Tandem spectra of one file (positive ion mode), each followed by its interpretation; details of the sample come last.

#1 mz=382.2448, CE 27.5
Large (above 50% of base peak): 110.0716 [C5H8N3+]. Medium (10-50%): 86.0970 [C5H12N+]	178.1338 [C10H16N3+]	223.1553 [C11H19N4O+]	251.1502 [C12H19N4O2+]. Small (below 10%): 70.0659 [C4H8N+]	83.0610 [C4H7N2+]	93.0453 [C5H5N2+]	95.0609 [C5H7N2+]	111.0749	120.0810 [C8H10N+]	138.0661 [C6H8N3O+]	166.0612	173.1285 [C8H17N2O2+]	269.1606 [C12H21N4O3+]	382.2478 [C18H32N5O4+ (precursor)].
-> [M+H]+ of C18H31N5O4; a weak lead is CCC(C)C(N)C(=O)NC(Cc1cnc[nH]1)C(=O)NC(CC(C)C)C(=O)O or something close to it.
Ranked candidates for C18H31N5O4 [M+H]+: CC(C)CC(N)C(=O)NC(Cc1cnc[nH]1)C(=O)NC(CC(C)C)C(=O)O: 0.15; CCC(C)C(NC(=O)C(Cc1cnc[nH]1)NC(=O)C(N)CC(C)C)C(=O)O: 0.09; CCC(C)C(N)C(=O)NC(Cc1cnc[nH]1)C(=O)NC(CC(C)C)C(=O)O: 0.05; CCC(C)C(N)C(=O)NC(Cc1cnc[nH]1)C(=O)NC(C(=O)O)C(C)CC: 0.04; not listed: 0.67

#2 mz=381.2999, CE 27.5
Large (above 50% of base peak): 67.0550 [C5H7+]	81.0705 [C6H9+]	93.0704 [C7H9+]	95.0860 [C7H11+]	289.2524 [C20H33O+ loss of C3H8O3]. Medium (10-50%): 55.0551 [C4H7+]	69.0706 [C5H9+]	79.0549 [C6H7+]	83.0861 [C6H11+]	91.0548 [C7H7+]	94.0657	105.0703 [C8H9+]	107.0859 [C8H11+]	109.1015 [C8H13+]	119.0858 [C9H11+]	121.1013 [C9H13+]	123.1170 [C9H15+]	131.0856 [C10H11+]	133.1013 [C10H13+]	135.1169 [C10H15+]	145.1014 [C11H13+]	149.1324 [C11H17+]	159.1169 [C12H15+]	381.2990 [C23H41O4+ (precursor)]. Small (below 10%): 57.0709 [C4H9+]	137.1323 [C10H17+]	147.1169 [C11H15+]	173.1320 [C13H17+].
-> C23H41O4+; most likely C23H40O4 as [M+H]+. No structure assigned.

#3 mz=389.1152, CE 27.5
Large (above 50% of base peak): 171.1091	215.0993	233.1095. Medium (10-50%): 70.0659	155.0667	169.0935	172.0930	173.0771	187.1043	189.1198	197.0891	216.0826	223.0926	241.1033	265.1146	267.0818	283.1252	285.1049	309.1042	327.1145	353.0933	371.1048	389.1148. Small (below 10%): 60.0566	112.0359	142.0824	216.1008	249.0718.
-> Losses from the precursor: H2O to 371.1048.

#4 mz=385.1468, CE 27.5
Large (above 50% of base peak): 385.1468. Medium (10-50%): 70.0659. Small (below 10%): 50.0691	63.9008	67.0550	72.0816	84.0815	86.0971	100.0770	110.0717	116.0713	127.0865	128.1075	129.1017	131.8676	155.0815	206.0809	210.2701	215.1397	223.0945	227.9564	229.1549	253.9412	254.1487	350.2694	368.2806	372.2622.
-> Losses from the precursor: C6H10O5 to 223.0945. Small ions: 155.0815 C7H11N2O2+, 128.1075 C7H14NO+, 127.0865 C6H11N2O+, 116.0713 C5H10NO2+, 110.0717 C5H8N3+, 86.0971 C5H12N+.

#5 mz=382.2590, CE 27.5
Large (above 50% of base peak): 382.2585 [C21H36NO5+ (precursor)]. Medium (10-50%): 84.0815 [C5H10N+]	364.2482 [C21H34NO4+ loss of H2O]. Small (below 10%): 55.0188 [C3H3O+]	55.0551	56.0503	58.0660 [C3H8N+]	67.0552 [C5H7+]	70.0659 [C4H8N+]	71.0738	72.0816 [C4H10N+]	79.0550 [C6H7+]	81.0707 [C6H9+]	82.0658	83.0863	95.0862 [C7H11+]	98.0969 [C6H12N+]	100.1124 [C6H14N+]	105.0706	110.0966	111.0444	112.1124 [C7H14N+]	304.2274	310.7610	318.2440	336.2539 [C20H34NO3+ loss of CH2O2]	346.2368	365.2521.
-> C21H36NO5+; most likely C21H35NO5 as [M+H]+. No structure assigned.

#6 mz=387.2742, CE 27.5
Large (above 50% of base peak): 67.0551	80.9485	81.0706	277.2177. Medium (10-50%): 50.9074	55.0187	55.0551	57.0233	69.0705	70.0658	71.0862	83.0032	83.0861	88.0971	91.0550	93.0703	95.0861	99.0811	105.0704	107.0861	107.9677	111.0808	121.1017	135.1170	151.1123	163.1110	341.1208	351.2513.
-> Small ions: 151.1123 C10H15O+, 135.1170 C10H15+, 121.1017 C9H13+, 111.0808 C7H11O+, 107.0861 C8H11+, 105.0704 C8H9+, 99.0811 C6H11O+, 95.0861 C7H11+, 93.0703 C7H9+, 83.0861 C6H11+, 69.0705 C5H9+.

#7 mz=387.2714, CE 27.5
Large (above 50% of base peak): 70.0659 [C4H8N+]	387.2713 [C17H35N6O4+ (precursor)]. Medium (10-50%): 60.0565	72.0816 [C4H10N+]	112.0873 [C5H10N3+]	211.1556 [C10H19N4O+]	274.1874 [C11H24N5O3+]. Small (below 10%): 55.0551	71.0499 [C4H7O+]	84.0815	86.0971 [C5H12N+]	88.0764	98.0605	115.0868 [C5H11N2O+]	140.0820 [C6H10N3O+]	157.1084 [C6H13N4O+]	169.1337 [C9H17N2O+]	175.1191 [C6H15N4O2+]	183.1494	196.1445	225.0365	225.1709	228.1824	239.1500	256.1772	257.1609 [C11H21N4O3+]	288.2021	370.2446 [C17H32N5O4+ loss of NH3].
-> C17H35N6O4+; most likely C17H34N6O4 as [M+H]+. No structure assigned.
Ranked candidates for C17H34N6O4 [M+H]+: Arg-Val-Ile, CCC(C)C(NC(=O)C(NC(=O)C(N)CCCN=C(N)N)C(C)C)C(=O)O: 0.17; Arg-Val-Leu, CC(C)CC(NC(=O)C(NC(=O)C(N)CCCN=C(N)N)C(C)C)C(=O)O: 0.09; not listed: 0.74

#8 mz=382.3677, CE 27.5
Large (above 50% of base peak): 364.3571 [C24H46NO+ loss of H2O]	382.3679 [C24H48NO2+ (precursor)]. Medium (10-50%): 67.0551 [C5H7+]	72.0816 [C4H10N+]	81.0706 [C6H9+]	95.0861 [C7H11+]. Small (below 10%): 55.0551 [C4H7+]	57.0343 [C3H5O+]	57.0706	58.0660 [C3H8N+]	69.0599	69.0707 [C5H9+]	70.0659	79.0550 [C6H7+]	83.0863 [C6H11+]	84.0814 [C5H10N+]	85.0893	93.0704 [C7H9+]	95.0497 [C6H7O+]	97.0653	97.1016 [C7H13+]	98.0970 [C6H12N+]	107.0860 [C8H11+]	109.1017 [C8H13+]	119.0859 [C9H11+]	121.1014 [C9H13+]	135.1169	365.3620.
-> C24H48NO2+; most likely C24H47NO2 as [M+H]+. No structure assigned.

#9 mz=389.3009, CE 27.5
Large (above 50% of base peak): 72.0816 [C4H10N+]	389.3011 [C20H41N2O5+ (precursor)]. Medium (10-50%): 371.2905 [C20H39N2O4+ loss of H2O]. Small (below 10%): 56.0503	67.0551	70.0659 [C4H8N+]	81.0707	84.0816	86.0970 [C5H12N+]	93.0706	95.0861	124.1127	168.1381	222.1857	240.1950	280.2267	326.2697	328.2843	344.2792 [C19H38NO4+ loss of CH3NO].
-> C20H41N2O5+; most likely C20H40N2O5 as [M+H]+. No structure assigned.

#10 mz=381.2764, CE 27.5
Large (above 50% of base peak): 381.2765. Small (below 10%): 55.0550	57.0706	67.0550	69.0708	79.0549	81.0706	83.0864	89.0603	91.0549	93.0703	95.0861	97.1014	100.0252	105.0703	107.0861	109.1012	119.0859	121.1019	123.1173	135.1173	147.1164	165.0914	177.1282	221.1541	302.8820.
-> Small ions: 165.0914 C10H13O2+, 135.1173 C10H15+, 123.1173 C9H15+, 121.1019 C9H13+, 119.0859 C9H11+, 109.1012 C8H13+, 107.0861 C8H11+, 105.0703 C8H9+, 97.1014 C7H13+, 95.0861 C7H11+, 93.0703 C7H9+, 91.0549 C7H7+, 89.0603 C4H9O2+, 81.0706 C6H9+. Ranked ion formulas (unconfirmed): C19H42O5P+ 0.20.

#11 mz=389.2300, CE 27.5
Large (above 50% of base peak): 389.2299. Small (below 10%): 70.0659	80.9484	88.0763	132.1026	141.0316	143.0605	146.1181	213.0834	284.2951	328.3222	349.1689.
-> Small ions: 146.1181 C7H16NO2+, 143.0605 C9H7N2+, 132.1026 C6H14NO2+, 88.0763 C4H10NO+.

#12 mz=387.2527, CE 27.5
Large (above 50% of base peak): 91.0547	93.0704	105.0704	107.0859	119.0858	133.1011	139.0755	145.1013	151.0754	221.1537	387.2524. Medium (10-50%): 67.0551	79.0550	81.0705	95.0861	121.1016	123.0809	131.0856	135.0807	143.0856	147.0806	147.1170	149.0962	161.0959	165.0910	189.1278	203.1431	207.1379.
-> Small ions: 161.0959 C11H13O+, 149.0962 C10H13O+, 147.1170 C11H15+, 145.1013 C11H13+, 143.0856 C11H11+, 135.0807 C9H11O+, 133.1011 C10H13+, 131.0856 C10H11+, 123.0809 C8H11O+, 121.1016 C9H13+, 119.0858 C9H11+, 107.0859 C8H11+, 105.0704 C8H9+, 95.0861 C7H11+, 93.0704 C7H9+, 91.0547 C7H7+, 81.0705 C6H9+.

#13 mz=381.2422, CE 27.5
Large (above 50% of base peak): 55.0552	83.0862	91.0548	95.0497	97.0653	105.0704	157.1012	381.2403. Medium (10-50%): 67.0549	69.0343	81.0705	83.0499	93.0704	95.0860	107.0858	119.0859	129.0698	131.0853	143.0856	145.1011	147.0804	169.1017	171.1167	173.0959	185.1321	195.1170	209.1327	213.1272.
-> Small ions: 171.1167 C13H15+, 169.1017 C13H13+, 157.1012 C12H13+, 147.0804 C10H11O+, 145.1011 C11H13+, 143.0856 C11H11+, 131.0853 C10H11+, 129.0698 C10H9+, 119.0859 C9H11+, 107.0858 C8H11+, 105.0704 C8H9+, 97.0653 C6H9O+, 95.0860 C7H11+, 95.0497 C6H7O+, 93.0704 C7H9+, 91.0548 C7H7+, 83.0862 C6H11+, 81.0705 C6H9+.

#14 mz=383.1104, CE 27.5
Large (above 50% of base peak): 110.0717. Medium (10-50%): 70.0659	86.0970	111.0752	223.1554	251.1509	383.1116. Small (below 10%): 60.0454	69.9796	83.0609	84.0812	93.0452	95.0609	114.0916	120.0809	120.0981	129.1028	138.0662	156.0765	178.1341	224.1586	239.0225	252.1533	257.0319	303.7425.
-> Small ions: 110.0717 C5H8N3+, 93.0452 C5H5N2+, 86.0970 C5H12N+, 83.0609 C4H7N2+.

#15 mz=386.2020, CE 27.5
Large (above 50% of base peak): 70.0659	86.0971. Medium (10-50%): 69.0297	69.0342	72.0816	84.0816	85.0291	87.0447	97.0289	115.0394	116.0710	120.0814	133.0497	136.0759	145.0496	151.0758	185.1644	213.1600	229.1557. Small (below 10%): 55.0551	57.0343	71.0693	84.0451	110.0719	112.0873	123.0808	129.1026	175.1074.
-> Small ions: 151.0758 C9H11O2+, 145.0496 C6H9O4+, 136.0759 C8H10NO+, 133.0497 C5H9O4+, 129.1026 C6H13N2O+, 123.0808 C8H11O+, 120.0814 C8H10N+, 116.0710 C5H10NO2+, 115.0394 C5H7O3+, 112.0873 C5H10N3+, 110.0719 C5H8N3+, 97.0289 C5H5O2+, 87.0447 C4H7O2+, 86.0971 C5H12N+, 85.0291 C4H5O2+, 84.0451 C4H6NO+.

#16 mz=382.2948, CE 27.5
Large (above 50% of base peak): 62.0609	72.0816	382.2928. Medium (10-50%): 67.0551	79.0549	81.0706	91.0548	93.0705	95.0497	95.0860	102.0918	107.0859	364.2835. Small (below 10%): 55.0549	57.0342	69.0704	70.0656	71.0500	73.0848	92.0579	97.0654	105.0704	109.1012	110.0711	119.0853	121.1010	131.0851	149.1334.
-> Small ions: 121.1010 C9H13+, 119.0853 C9H11+, 110.0711 C5H8N3+, 109.1012 C8H13+, 107.0859 C8H11+, 105.0704 C8H9+, 102.0918 C5H12NO+, 97.0654 C6H9O+, 95.0860 C7H11+, 95.0497 C6H7O+, 93.0705 C7H9+, 91.0548 C7H7+, 81.0706 C6H9+, 70.0656 C4H8N+, 69.0704 C5H9+.

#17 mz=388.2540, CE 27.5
Large (above 50% of base peak): 89.0603 [C4H9O2+ from *CCOCCO]	133.0861 [C6H13O3+ from *CCOCCOCCO]. Medium (10-50%): 72.0816	86.0971	177.1122 [C8H17O4+ from *CCOCCOCCOCCO]	371.2281 [C16H35O9+ loss of NH3]. Small (below 10%): 70.0659	84.0814	87.0446 [C4H7O2+]	120.0810	129.1024	173.1288	221.1389	283.1750.
-> [M+NH4]+ of C16H34O9, probably Octaethylene glycol, OCCOCCOCCOCCOCCOCCOCCOCCO.
Ranked candidates for C16H34O9 [M+NH4]+: Octaethylene glycol, OCCOCCOCCOCCOCCOCCOCCOCCO: 0.89; not listed: 0.11

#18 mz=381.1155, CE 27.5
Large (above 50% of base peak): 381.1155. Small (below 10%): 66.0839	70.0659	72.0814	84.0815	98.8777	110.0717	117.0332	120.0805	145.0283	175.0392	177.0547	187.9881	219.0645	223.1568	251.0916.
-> Ranked ion formulas (unconfirmed): C14H17N6O7+ 0.51. If right, neutral C14H16N6O7, [M+H]+. Assuming C14H17N6O7+: fragments: 177.0547 C10H9O3+, 175.0392 C10H7O3+, 145.0283 C9H5O2+, 120.0805 C8H10N+, 117.0332 C8H5O+, 110.0717 C5H8N3+, 84.0815 C5H10N+, 72.0814 C4H10N+, 70.0659 C4H8N+.

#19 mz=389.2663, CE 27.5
Large (above 50% of base peak): 371.2553 [C22H36NaO3+ loss of H2O]. Small (below 10%): 68.9477	80.9557	116.9875	223.0694	372.2575	389.2664 [C22H38NaO4+ (precursor)].
-> Ion formula probably C22H38NaO4+.
